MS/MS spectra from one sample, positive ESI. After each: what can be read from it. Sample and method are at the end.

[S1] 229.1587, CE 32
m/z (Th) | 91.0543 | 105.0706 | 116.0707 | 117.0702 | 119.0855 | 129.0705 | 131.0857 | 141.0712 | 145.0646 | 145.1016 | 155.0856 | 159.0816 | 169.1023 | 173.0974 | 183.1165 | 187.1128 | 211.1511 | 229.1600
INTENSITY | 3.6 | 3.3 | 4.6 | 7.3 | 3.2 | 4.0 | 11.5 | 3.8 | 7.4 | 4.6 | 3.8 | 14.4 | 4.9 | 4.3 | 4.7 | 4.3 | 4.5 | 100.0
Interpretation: Mass differences fit C3H6 to 187.1128, C2H6O to 183.1165, C4H8 to 173.0974. Small ions: 155.0856 C12H11+, 145.1016 C11H13+, 131.0857 C10H11+, 129.0705 C10H9+, 119.0855 C9H11+, 117.0702 C9H9+, 105.0706 C8H9+, 91.0543 C7H7+. Possible markers: 91.0543 (benzyl or tropylium). No confident formula. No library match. Eluted at 650 s.

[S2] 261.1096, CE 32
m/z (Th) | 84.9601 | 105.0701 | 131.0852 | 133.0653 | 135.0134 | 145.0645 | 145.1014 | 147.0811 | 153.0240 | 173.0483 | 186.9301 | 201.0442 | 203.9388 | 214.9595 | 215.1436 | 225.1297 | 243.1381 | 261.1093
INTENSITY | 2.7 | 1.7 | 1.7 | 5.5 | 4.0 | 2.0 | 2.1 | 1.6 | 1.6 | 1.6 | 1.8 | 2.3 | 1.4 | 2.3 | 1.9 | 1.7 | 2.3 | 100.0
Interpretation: Tentative composition C13H18NaO4+. Eluted at 646 s.

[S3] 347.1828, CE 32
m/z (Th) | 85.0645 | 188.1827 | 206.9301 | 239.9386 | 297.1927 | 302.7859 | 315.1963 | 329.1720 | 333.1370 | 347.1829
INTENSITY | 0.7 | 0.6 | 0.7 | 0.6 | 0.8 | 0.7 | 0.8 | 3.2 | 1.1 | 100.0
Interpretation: Tentative composition C18H28NaO5+. A better scan would help confirm this. Eluted at 651 s.

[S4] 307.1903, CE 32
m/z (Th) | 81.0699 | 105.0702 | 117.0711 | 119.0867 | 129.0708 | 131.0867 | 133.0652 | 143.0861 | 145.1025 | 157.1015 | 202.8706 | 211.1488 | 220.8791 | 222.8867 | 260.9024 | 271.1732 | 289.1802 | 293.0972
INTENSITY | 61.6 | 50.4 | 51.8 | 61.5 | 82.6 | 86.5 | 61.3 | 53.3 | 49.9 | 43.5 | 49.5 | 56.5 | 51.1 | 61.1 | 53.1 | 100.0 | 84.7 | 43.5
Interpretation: Tentative composition C18H27O4+. Eluted at 647 s.

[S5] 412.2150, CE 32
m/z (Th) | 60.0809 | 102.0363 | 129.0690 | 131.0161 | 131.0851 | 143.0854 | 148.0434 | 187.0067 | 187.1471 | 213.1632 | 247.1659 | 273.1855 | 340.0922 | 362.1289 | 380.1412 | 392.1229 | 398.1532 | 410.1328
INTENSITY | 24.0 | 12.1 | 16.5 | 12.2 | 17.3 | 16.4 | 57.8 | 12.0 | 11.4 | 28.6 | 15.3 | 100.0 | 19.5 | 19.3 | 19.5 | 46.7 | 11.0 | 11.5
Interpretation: C21H34NO5S+; most likely C21H33NO5S as [M+H]+. No structure assigned. A better scan would help confirm this. (p = 0.77). Eluted at 650 s.
Fragment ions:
m/z 60.0809 C3H10N+
m/z 102.0363 C4H8NS+
m/z 129.0690 C10H9+
m/z 131.0161 C5H7O2S+
m/z 131.0851 C10H11+
m/z 143.0854 C11H11+
m/z 148.0434 C5H10NO2S+
m/z 187.0067 C7H7O4S+
m/z 213.1632 C16H21+
m/z 273.1855 C18H25O2+

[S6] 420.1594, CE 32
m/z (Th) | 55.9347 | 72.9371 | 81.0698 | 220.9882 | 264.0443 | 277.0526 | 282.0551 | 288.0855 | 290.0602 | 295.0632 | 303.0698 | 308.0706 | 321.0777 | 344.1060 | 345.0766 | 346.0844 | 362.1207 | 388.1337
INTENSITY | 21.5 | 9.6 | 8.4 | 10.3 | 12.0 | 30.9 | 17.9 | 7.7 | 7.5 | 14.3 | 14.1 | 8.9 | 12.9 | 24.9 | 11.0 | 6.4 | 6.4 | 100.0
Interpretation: Likely iron adduct ion: FeC18H35NO4Cl+. (p = 0.80). Eluted at 648 s.

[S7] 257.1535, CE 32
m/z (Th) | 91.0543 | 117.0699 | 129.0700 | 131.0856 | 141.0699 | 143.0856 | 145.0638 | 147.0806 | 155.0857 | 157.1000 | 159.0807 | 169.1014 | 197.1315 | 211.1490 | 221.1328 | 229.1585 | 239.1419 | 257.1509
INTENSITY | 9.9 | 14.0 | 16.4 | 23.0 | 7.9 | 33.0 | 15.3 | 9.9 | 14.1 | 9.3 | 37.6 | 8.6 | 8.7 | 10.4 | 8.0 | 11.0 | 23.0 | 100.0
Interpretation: Mass differences fit CO to 229.1585, 2 H2O to 221.1328, CH2O2 to 211.1490, C2H4O2 to 197.1315. Candidate ion formulas, none certain: C17H21O2+, score 0.95. If C17H21O2+: fragments: 229.1585 C16H21O+, 221.1328 C17H17+, 211.1490 C16H19+, 169.1014 C13H13+, 159.0807 C11H11O+, 155.0857 C12H11+, 147.0806 C10H11O+, 143.0856 C11H11+, 141.0699 C11H9+, 131.0856 C10H11+, 129.0700 C10H9+, 117.0699 C9H9+, 91.0543 C7H7+. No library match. Eluted at 648 s.

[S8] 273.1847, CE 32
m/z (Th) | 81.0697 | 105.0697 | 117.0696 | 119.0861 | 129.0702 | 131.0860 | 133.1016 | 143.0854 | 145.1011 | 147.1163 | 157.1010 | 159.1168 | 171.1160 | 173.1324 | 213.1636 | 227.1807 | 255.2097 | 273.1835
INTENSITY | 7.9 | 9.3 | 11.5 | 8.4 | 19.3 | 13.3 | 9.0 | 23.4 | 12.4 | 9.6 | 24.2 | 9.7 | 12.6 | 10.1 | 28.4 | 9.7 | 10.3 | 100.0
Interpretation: Mass differences fit C2H4O2 to 213.1636. Candidate ion formulas, none certain: C18H25O2+, score 0.91. If C18H25O2+: peaks explained: 213.1636 C16H21+, 173.1324 C13H17+, 159.1168 C12H15+, 157.1010 C12H13+, 147.1163 C11H15+, 145.1011 C11H13+, 143.0854 C11H11+, 133.1016 C10H13+, 131.0860 C10H11+, 129.0702 C10H9+, 119.0861 C9H11+, 117.0696 C9H9+, 105.0697 C8H9+, 81.0697 C6H9+. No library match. Eluted at 648 s.

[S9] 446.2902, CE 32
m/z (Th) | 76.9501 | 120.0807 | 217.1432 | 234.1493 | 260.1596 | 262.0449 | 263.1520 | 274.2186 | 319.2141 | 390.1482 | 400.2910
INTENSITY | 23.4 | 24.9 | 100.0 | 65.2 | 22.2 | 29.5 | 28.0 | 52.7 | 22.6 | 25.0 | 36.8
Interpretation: Tentative composition C26H40NO5+. A better scan would help confirm this. (p = 0.89). Eluted at 647 s.
Fragment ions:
m/z 120.0807 C8H10N+
m/z 217.1432 C11H21O4+
m/z 234.1493 C14H20NO2+
m/z 263.1520 C15H21NO3+•
m/z 319.2141 C19H29NO3+•

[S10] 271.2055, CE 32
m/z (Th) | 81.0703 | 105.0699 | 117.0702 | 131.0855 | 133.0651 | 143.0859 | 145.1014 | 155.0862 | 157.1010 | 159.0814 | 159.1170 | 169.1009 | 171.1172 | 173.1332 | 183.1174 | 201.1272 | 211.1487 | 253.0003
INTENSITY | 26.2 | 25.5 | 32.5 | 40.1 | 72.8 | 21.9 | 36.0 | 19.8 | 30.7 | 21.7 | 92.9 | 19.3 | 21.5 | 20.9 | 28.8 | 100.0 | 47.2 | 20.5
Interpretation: Candidate ion formulas, none certain: C19H27O+, score 0.96. If C19H27O+: fragments: 211.1487 C16H19+, 201.1272 C14H17O+, 183.1174 C14H15+, 173.1332 C13H17+, 171.1172 C13H15+, 169.1009 C13H13+, 159.1170 C12H15+, 159.0814 C11H11O+, 157.1010 C12H13+, 155.0862 C12H11+, 145.1014 C11H13+, 143.0859 C11H11+, 133.0651 C9H9O+, 131.0855 C10H11+, 117.0702 C9H9+, 105.0699 C8H9+, 81.0703 C6H9+. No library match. The spectrum may be mixed. Eluted at 646 s.

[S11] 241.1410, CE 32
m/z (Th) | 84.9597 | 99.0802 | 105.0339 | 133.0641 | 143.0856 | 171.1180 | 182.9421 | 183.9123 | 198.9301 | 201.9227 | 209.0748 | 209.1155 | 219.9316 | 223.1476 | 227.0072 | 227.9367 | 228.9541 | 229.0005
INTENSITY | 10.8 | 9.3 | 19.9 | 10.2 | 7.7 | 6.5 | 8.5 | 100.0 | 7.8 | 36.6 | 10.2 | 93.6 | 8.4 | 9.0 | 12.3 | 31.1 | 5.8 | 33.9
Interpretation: Mass differences fit CH4O to 209.1155. Small ions: 99.0802 C6H11O+. No confident formula. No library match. Eluted at 646 s.

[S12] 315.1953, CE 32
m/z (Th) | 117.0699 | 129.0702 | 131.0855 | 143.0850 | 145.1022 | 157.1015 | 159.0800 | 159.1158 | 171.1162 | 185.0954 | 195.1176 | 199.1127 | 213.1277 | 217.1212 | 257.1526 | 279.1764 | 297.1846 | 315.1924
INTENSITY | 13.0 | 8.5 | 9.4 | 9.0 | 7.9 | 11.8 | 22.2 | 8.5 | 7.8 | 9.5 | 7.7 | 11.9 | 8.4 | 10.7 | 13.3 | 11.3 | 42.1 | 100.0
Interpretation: Mass differences fit H2O to 297.1846. Small ions: 157.1015 C12H13+, 143.0850 C11H11+, 131.0855 C10H11+, 129.0702 C10H9+, 117.0699 C9H9+. No confident formula. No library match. Eluted at 648 s.

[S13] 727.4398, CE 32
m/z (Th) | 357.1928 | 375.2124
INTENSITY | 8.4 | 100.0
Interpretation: Tentative composition C40H64NaO10+. A better scan would help confirm this. (p = 0.88). Eluted at 649 s.
Fragment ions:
m/z 375.2124 C29H27+

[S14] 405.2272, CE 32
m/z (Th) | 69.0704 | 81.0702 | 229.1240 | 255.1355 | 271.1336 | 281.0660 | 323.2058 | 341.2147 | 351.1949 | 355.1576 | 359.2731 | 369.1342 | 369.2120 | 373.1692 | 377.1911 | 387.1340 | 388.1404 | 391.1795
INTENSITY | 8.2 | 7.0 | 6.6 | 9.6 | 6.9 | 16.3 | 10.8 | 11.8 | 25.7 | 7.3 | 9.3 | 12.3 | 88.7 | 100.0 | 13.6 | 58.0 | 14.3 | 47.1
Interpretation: Tentative composition C23H33O6+. Another ion of the same compound would help confirm this. Some main peaks are unassigned, so the spectrum may be mixed. Eluted at 649 s.

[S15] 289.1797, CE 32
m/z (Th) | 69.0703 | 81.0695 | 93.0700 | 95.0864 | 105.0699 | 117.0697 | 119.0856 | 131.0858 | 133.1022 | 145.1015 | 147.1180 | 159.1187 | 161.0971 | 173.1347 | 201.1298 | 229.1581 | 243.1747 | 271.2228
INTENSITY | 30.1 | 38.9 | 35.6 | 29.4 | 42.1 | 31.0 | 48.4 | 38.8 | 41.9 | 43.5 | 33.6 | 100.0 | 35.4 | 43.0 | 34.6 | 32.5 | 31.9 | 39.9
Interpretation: The ion is C18H25O3+. The spectrum may be mixed. Eluted at 651 s.

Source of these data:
Organism: Homo sapiens
Instrument: Thermo Q Exactive HF-X Orbitrap
Clinical group: normal semen quality
Material: seminal plasma
Birth outcome: Live birth
Run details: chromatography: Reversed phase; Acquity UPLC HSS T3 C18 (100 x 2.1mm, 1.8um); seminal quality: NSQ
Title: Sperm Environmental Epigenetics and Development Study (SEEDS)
